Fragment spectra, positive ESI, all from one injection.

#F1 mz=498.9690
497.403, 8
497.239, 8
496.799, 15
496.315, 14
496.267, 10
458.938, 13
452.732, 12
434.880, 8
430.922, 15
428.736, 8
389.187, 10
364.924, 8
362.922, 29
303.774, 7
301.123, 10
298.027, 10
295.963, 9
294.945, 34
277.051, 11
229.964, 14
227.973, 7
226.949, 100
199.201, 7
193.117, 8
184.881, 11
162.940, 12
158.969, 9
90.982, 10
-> Reads as inorganic or metal-containing ion. RT = 540 s

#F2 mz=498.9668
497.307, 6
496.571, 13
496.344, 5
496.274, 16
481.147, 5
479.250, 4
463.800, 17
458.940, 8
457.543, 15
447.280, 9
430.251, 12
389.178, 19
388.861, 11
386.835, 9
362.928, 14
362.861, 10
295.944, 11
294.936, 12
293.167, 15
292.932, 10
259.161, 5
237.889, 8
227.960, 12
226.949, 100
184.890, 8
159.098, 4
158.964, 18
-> Reads as inorganic or metal-containing ion. RT = 532 s

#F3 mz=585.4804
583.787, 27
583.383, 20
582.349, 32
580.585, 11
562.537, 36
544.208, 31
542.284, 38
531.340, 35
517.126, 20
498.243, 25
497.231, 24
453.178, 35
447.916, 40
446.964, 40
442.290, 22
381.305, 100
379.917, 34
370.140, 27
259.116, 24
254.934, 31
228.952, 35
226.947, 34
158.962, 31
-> Tentative composition C28H65N4O8+. Another ion of the same compound would help confirm this. RT = 485 s

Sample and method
Source given for the study: Homo sapiens
Acquired on: maXis
Study: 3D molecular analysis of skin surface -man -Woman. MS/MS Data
